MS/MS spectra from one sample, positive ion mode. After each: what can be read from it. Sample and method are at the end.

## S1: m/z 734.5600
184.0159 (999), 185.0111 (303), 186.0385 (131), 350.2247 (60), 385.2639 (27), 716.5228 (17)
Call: Formula candidates: C40H82NO6P2+, score 0.15. Eluted at 38.9 min.

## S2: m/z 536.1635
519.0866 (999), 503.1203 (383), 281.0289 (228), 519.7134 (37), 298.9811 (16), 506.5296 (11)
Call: Reads as siloxane background ion. A better scan would help confirm this. Eluted at 40.9 min.

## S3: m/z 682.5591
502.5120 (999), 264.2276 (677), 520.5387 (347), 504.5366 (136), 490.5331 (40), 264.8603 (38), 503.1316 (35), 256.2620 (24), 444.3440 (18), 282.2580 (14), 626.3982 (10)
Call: Reads as inorganic or metal-containing ion. Eluted at 38.4 min.

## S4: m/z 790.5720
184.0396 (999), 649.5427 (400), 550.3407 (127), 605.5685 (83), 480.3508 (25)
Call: Tentative composition C46H81NO7P+. A better scan would help confirm this. Eluted at 39.7 min.

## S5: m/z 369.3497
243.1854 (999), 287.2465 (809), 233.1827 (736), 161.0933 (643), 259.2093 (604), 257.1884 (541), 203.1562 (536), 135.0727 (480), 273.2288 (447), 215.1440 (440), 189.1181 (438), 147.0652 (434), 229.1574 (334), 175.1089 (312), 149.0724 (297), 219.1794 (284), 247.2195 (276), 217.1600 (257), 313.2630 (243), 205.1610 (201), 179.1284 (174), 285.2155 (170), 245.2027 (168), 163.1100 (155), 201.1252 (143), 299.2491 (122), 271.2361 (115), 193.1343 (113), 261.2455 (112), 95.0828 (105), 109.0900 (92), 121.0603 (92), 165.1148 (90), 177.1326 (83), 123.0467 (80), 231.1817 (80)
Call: The ion is C27H45+. A better scan would help confirm this. Some main peaks are unassigned, so the spectrum may be mixed. Eluted at 40.0 min.

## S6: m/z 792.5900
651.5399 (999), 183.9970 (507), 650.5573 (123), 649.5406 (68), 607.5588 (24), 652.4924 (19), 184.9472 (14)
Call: Tentative composition C46H83NO7P+. A better scan would help confirm this. Eluted at 38.7 min.

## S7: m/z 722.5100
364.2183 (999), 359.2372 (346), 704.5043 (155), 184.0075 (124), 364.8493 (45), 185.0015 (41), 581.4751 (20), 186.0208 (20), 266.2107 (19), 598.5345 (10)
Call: The ion is C41H73NO7P+. Class: Glycerophospholipids. A better scan would help confirm this. Eluted at 39.8 min.

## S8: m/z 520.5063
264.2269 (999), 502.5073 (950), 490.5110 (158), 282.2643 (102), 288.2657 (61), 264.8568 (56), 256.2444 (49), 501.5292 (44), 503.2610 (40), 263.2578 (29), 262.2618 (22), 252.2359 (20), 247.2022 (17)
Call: The ion is C34H66NO2+. A better scan would help confirm this. Some main peaks are unassigned, so the spectrum may be mixed. Eluted at 38.8 min.

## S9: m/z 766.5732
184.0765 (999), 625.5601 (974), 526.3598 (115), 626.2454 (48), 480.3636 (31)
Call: Tentative composition C44H81NO7P+. Eluted at 40.8 min.

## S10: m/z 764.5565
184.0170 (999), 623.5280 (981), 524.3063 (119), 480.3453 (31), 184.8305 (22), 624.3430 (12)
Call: Tentative composition C44H79NO7P+. Eluted at 37.9 min.

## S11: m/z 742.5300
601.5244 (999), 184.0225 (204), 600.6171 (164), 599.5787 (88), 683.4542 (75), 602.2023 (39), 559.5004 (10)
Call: Tentative composition C39H78NNaO8P+. A better scan would help confirm this. Eluted at 39.6 min.

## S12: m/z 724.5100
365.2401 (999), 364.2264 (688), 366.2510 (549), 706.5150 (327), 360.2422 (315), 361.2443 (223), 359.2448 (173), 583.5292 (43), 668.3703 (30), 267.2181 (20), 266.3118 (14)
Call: Formula candidates: C37H75NO10P+, score 0.28. Eluted at 39.2 min.

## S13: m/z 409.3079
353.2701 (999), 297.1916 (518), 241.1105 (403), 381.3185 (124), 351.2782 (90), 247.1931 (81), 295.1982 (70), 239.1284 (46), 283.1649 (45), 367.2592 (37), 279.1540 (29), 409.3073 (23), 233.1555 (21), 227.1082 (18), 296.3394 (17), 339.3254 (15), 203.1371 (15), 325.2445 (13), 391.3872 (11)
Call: Tentative composition C28H41O2+. A better scan would help confirm this. Some main peaks are unassigned, so the spectrum may be mixed. Eluted at 40.8 min.

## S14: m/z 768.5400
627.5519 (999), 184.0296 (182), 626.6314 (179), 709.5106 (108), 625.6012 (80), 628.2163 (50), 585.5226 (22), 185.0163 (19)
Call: Tentative composition C43H77NO8P+. The selected precursor is its M+2 isotope peak. Eluted at 39.7 min.

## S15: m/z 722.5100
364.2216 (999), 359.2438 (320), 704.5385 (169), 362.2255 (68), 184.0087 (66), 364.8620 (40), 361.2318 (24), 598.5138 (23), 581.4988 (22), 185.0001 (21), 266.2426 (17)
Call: Tentative composition C41H73NO7P+. A better scan would help confirm this. Eluted at 38.7 min.

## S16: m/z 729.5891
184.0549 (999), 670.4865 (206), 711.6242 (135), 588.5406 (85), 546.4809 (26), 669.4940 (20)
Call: Tentative composition C41H82N2O6P+. A better scan would help confirm this. Some main peaks are unassigned, so the spectrum may be mixed. Eluted at 37.7 min.

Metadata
Source: Homo sapiens
Acquired on: LTQ Orbitrap Velos
Preparation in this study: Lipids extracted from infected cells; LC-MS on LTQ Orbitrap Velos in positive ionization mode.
This injection: material: cells; treatment: icSARS-CoV infection; time: 60 h post-infection; strain: 2B4; method: lipidomics, positive ionization, LTQ Orbitrap Velos; dose: MOI 5
Study: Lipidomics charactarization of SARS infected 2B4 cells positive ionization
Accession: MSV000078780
